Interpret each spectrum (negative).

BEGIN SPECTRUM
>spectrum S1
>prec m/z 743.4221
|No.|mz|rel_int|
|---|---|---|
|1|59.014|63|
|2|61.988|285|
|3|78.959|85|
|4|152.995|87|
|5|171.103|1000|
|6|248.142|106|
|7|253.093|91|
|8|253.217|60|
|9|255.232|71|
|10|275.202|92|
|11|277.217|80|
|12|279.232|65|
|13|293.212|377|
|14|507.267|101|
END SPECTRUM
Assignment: Tentative composition C38H63O14-. Estimated probability 0.80. Energy setting: 27.5.
Annotated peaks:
- 507.267 C20H43O14-
- 293.212 C18H29O3-
- 275.202 C18H27O2-
- 253.217 C16H29O2-
- 253.093 C9H17O8-
- 248.142 C15H20O3-•
- 171.103 C9H15O3-
- 59.014 C2H3O2-

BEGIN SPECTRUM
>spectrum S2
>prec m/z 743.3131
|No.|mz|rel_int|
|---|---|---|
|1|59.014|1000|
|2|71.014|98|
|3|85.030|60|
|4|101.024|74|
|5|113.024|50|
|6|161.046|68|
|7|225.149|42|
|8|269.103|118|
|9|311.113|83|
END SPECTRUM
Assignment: Tentative composition C35H51O17-. Estimated probability 0.83. Energy setting: 27.5.
Annotated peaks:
- 269.103 C13H17O6-
- 225.149 C13H21O3-
- 161.046 C6H9O5-
- 113.024 C5H5O3-
- 101.024 C4H5O3-
- 85.030 C4H5O2-
- 71.014 C3H3O2-
- 59.014 C2H3O2-

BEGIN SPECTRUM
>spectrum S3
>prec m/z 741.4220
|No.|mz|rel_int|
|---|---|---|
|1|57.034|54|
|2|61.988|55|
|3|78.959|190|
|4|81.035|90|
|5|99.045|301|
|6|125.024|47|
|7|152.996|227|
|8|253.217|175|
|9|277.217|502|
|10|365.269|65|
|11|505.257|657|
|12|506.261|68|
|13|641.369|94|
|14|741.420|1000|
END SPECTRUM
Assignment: Fragments with one fitting formula: 99.045 C5H7O2-, 81.035 C5H5O-, 57.034 C3H5O-. Energy setting: 27.5.

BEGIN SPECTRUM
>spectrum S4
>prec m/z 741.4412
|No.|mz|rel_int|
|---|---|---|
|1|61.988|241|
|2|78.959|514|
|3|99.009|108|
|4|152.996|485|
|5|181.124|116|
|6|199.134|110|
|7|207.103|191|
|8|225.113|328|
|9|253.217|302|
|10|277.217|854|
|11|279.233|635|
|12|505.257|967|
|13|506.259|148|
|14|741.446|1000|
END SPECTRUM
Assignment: Fragments with one fitting formula: 99.009 C4H3O3-. Energy setting: 27.5.

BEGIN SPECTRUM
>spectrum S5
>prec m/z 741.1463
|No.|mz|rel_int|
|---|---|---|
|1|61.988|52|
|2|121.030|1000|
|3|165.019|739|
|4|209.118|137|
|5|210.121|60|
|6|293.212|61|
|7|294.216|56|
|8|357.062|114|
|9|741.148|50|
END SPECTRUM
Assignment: [M-H]- of C38H30O16; best candidate, uncertain: O=C(O)c1ccc(C(=O)OCCOC(=O)c2ccc(C(=O)OCCOC(=O)c3ccc(C(=O)OCCOC(=O)c4ccc(C(=O)O)cc4)cc3)cc2)cc1. Estimated probability 0.54. Energy setting: 27.5.
Candidates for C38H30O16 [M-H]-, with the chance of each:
- O=C(O)c1ccc(C(=O)OCCOC(=O)c2ccc(C(=O)OCCOC(=O)c3ccc(C(=O)OCCOC(=O)c4ccc(C(=O)O)cc4)cc3)cc2)cc1 (54%)
- O=C(O)c1cccc(C(=O)OCCOC(=O)c2cccc(C(=O)OCCOC(=O)c3cccc(C(=O)OCCOC(=O)c4cccc(C(=O)O)c4)c3)c2)c1 (in silico) (3%)
- other (43%)
Annotated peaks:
- 741.148 C38H29O16- (precursor)
- 357.062 C18H13O8-
- 165.019 C8H5O4-
- 121.030 C7H5O2-

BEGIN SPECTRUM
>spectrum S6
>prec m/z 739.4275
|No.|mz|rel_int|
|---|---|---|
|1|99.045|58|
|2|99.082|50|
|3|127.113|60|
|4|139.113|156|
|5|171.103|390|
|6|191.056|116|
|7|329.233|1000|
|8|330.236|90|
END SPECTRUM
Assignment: Tentative composition C39H63O13-. Energy setting: 27.5.

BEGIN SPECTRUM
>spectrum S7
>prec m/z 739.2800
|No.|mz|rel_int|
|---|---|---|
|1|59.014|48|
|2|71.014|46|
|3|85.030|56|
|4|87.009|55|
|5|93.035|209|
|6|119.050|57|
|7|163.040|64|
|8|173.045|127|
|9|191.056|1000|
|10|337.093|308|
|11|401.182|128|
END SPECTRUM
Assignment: Fragments with one fitting formula: 119.050 C8H7O-, 93.035 C6H5O-, 87.009 C3H3O3-, 85.030 C4H5O2-. Possible markers: 93.035 (phenolate). Energy setting: 27.5.

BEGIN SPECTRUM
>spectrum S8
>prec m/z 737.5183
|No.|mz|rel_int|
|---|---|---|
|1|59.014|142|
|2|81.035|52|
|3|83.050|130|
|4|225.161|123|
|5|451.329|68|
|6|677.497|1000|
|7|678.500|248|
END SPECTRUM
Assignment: Fragments with one fitting formula: 83.050 C5H7O-, 81.035 C5H5O-, 59.014 C2H3O2-. Energy setting: 27.5.

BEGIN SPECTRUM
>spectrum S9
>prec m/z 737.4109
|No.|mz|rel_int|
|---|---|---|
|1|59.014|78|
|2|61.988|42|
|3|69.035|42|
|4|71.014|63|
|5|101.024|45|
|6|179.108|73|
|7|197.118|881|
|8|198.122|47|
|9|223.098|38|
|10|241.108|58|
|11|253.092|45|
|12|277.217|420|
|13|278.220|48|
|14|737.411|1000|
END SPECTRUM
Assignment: Ion C39H61O13-, likely [M-H]- of C39H62O13; structure open. Estimated probability 0.77. Energy setting: 27.5.
Annotated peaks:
- 737.411 C39H61O13- (precursor)
- 241.108 C12H17O5-
- 223.098 C12H15O4-
- 197.118 C11H17O3-
- 179.108 C11H15O2-
- 101.024 C4H5O3-
- 71.014 C3H3O2-
- 69.035 C4H5O-
- 59.014 C2H3O2-

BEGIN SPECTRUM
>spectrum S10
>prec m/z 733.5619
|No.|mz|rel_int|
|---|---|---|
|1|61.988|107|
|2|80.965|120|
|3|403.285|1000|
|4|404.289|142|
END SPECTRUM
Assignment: Ranked ion formulas (unconfirmed): C38H78N4O7P- (score 0.09, explains 73%). Energy setting: 27.5.

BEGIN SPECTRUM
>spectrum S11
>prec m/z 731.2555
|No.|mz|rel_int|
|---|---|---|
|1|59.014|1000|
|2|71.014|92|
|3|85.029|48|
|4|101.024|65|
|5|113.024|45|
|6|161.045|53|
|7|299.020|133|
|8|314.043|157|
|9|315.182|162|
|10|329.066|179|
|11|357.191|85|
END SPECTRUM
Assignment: Tentative composition C36H43O16-. Estimated probability 0.80. Energy setting: 27.5.
Annotated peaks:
- 315.182 C16H27O6-
- 314.043 C16H10O7-•
- 161.045 C6H9O5-
- 113.024 C5H5O3-
- 101.024 C4H5O3-
- 85.029 C4H5O2-
- 71.014 C3H3O2-
- 59.014 C2H3O2-

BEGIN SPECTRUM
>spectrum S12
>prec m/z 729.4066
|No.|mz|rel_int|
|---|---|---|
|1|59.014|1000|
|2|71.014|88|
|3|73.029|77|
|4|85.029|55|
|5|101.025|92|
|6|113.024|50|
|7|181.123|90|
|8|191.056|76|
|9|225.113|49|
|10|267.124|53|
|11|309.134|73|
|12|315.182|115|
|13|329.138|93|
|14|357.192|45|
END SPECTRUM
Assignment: Ion C37H61O14-, likely [M+HCOO]- of C36H60O12; structure open. Estimated probability 0.74. Energy setting: 27.5.
Annotated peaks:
- 357.192 C18H29O7-
- 315.182 C16H27O6-
- 267.124 C14H19O5-
- 225.113 C12H17O4-
- 181.123 C11H17O2-
- 113.024 C5H5O3-
- 101.025 C4H5O3-
- 85.029 C4H5O2-
- 73.029 C3H5O2-
- 71.014 C3H3O2-
- 59.014 C2H3O2-

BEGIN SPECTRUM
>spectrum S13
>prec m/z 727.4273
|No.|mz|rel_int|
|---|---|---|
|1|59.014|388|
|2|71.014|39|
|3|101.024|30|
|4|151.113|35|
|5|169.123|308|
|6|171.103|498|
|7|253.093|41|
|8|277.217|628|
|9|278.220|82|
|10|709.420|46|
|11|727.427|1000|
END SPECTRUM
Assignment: Ion C38H63O13-, likely [M-H]- of C38H64O13; structure open. Estimated probability 0.78. Energy setting: 27.5.
Annotated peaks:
- 727.427 C38H63O13- (precursor)
- 709.420 C38H61O12- loss of H2O
- 253.093 C9H17O8-
- 171.103 C9H15O3-
- 169.123 C10H17O2-
- 151.113 C10H15O-
- 101.024 C4H5O3-
- 71.014 C3H3O2-
- 59.014 C2H3O2-

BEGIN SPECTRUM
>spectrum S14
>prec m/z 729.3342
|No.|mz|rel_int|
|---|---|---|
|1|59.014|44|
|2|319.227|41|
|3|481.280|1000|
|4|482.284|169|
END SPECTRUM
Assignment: Ion C35H53O16-, likely [M-H]- of C35H54O16; structure open. Energy setting: 27.5.

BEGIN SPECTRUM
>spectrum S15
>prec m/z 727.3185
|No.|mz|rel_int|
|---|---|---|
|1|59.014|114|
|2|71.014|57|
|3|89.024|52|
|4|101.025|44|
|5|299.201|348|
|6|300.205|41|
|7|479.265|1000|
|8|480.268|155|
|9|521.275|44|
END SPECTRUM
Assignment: Ion C35H51O16-, likely [M-H]- of C35H52O16; structure open. Energy setting: 27.5.

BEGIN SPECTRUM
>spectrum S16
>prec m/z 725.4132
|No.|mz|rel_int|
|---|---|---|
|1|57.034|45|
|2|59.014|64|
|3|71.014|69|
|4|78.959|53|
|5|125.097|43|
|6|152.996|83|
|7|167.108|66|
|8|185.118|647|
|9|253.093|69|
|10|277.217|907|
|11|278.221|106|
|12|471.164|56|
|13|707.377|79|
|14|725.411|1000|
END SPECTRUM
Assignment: Fragments with one fitting formula: 71.014 C3H3O2-, 59.014 C2H3O2-. Energy setting: 27.5.

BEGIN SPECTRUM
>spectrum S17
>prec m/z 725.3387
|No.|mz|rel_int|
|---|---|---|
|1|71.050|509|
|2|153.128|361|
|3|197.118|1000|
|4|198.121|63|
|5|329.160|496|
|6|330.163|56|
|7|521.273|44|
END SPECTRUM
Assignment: Fragments with one fitting formula: 153.128 C10H17O-, 71.050 C4H7O-. Energy setting: 27.5.

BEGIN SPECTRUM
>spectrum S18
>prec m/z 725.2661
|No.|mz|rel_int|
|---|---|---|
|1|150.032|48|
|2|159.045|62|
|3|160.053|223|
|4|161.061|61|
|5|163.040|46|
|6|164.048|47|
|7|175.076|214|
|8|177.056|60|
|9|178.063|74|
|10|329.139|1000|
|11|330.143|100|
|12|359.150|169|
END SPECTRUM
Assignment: Tentative composition C34H45O17-. Energy setting: 27.5.

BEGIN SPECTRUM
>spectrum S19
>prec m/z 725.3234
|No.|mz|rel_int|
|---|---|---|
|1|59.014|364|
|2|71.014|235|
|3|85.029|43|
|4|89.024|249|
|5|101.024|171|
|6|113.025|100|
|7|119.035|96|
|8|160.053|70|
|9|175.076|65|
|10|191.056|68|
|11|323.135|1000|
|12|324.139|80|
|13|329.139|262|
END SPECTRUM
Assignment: Fragments with one fitting formula: 119.035 C4H7O4-, 113.025 C5H5O3-, 101.024 C4H5O3-, 89.024 C3H5O3-, 71.014 C3H3O2-, 59.014 C2H3O2-. Possible markers: 89.024 (lactate). Energy setting: 27.5.

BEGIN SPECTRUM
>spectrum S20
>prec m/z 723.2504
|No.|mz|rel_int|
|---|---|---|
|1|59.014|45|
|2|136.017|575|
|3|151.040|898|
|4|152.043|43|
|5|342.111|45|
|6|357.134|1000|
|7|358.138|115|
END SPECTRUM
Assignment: Ion C34H43O17-, likely [M-H]- of C34H44O17; structure open. Likely class: Lignan glycosides. Estimated probability 0.94. Energy setting: 27.5.
Annotated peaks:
- 151.040 C8H7O3-
- 136.017 C7H4O3-•
- 59.014 C2H3O2-

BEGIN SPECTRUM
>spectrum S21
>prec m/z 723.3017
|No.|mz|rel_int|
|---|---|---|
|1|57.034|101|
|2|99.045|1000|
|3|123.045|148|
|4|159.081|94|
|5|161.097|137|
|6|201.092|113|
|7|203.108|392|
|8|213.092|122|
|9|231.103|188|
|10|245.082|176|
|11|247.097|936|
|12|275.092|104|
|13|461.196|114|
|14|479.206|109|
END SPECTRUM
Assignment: Fragments with one fitting formula: 123.045 C7H7O2-, 99.045 C5H7O2-, 57.034 C3H5O-. Energy setting: 27.5.

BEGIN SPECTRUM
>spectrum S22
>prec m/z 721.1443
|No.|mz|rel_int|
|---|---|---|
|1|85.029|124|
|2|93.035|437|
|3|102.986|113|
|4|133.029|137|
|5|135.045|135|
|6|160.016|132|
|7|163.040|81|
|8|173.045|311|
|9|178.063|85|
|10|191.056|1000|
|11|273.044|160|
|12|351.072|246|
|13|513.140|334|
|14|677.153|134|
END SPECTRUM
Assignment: Fragments with one fitting formula: 93.035 C6H5O-, 85.029 C4H5O2-. Possible markers: 93.035 (phenolate). Energy setting: 27.5.

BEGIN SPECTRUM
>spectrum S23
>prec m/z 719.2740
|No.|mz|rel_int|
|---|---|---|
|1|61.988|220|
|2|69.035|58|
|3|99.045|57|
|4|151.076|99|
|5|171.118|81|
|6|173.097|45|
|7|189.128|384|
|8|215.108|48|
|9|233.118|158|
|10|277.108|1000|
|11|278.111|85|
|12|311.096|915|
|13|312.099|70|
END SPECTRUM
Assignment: Fragments with one fitting formula: 99.045 C5H7O2-, 69.035 C4H5O-. Energy setting: 27.5.

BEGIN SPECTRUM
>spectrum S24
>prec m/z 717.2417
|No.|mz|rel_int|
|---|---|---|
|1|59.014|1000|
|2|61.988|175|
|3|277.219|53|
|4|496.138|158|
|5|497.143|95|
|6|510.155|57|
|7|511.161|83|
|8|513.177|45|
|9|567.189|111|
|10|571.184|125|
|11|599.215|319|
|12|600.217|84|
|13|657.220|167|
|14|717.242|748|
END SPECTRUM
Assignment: Losses from the precursor: C6H10O4 to 571.184. Fragments with one fitting formula: 59.014 C2H3O2-. Energy setting: 27.5.

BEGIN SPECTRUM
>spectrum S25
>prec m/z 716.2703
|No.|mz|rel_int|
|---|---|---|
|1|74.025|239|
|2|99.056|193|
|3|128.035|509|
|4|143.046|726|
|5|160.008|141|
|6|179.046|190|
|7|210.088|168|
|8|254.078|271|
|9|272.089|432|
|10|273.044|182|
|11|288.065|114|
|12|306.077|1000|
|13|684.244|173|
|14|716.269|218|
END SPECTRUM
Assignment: Losses from the precursor: CH4O to 684.244. Fragments with one fitting formula: 143.046 C5H7N2O3-, 128.035 C5H6NO3-, 99.056 C4H7N2O-, 74.025 C2H4NO2-. Possible markers: 74.025 (glycinate). Energy setting: 27.5.

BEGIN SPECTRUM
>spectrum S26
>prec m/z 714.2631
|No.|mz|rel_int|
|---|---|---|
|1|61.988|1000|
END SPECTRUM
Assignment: Ranked ion formulas (unconfirmed): C33H48NO12S2- (score 0.42, explains 79%); C32H44NO17- (score 0.36, explains 72%). Energy setting: 27.5.

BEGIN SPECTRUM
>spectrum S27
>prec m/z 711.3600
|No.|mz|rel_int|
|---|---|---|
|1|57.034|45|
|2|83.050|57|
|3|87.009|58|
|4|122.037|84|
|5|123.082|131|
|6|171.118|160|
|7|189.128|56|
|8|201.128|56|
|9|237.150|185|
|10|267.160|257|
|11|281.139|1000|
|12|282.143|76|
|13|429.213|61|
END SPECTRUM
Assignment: Tentative composition C36H55O14-. Estimated probability 0.83. Energy setting: 27.5.
Annotated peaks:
- 281.139 C15H21O5-
- 267.160 C15H23O4-
- 237.150 C14H21O3-
- 201.128 C14H17O-
- 189.128 C13H17O-
- 171.118 C13H15-
- 123.082 C8H11O-
- 87.009 C3H3O3-
- 83.050 C5H7O-
- 57.034 C3H5O-

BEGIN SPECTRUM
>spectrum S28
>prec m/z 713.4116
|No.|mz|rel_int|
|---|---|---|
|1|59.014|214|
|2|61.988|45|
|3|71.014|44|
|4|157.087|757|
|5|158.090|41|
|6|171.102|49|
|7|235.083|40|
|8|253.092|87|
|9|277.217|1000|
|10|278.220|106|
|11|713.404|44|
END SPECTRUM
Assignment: Tentative composition C37H61O13-. Estimated probability 0.64. Energy setting: 27.5.
Annotated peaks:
- 277.217 C18H29O2-
- 235.083 C9H15O7-
- 171.102 C9H15O3-
- 157.087 C8H13O3-
- 71.014 C3H3O2-
- 59.014 C2H3O2-

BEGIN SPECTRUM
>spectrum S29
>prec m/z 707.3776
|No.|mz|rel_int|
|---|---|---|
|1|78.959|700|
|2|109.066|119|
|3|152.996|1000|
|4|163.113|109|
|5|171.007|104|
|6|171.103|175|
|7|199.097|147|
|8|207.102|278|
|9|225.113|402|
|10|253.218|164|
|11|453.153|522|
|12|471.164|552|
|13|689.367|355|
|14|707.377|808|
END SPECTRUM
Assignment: Tentative composition C34H60O13P-. Energy setting: 27.5.
Annotated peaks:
- 707.377 C34H60O13P- (precursor)
- 689.367 C34H58O12P- loss of H2O
- 471.164 C18H32O12P-
- 253.218 C16H29O2-
- 225.113 C12H17O4-
- 207.102 C12H15O3-
- 199.097 C10H15O4-
- 171.103 C9H15O3-
- 171.007 C3H8O6P-
- 163.113 C11H15O-
- 152.996 C3H6O5P-
- 109.066 C7H9O-
- 78.959 O3P-

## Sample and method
Organism listed for the study: Helianthus annuus
MS platform: Q Exactive
Data set: Reference metabolome of Helianthus annuus, several tissues, redundant spectra removed
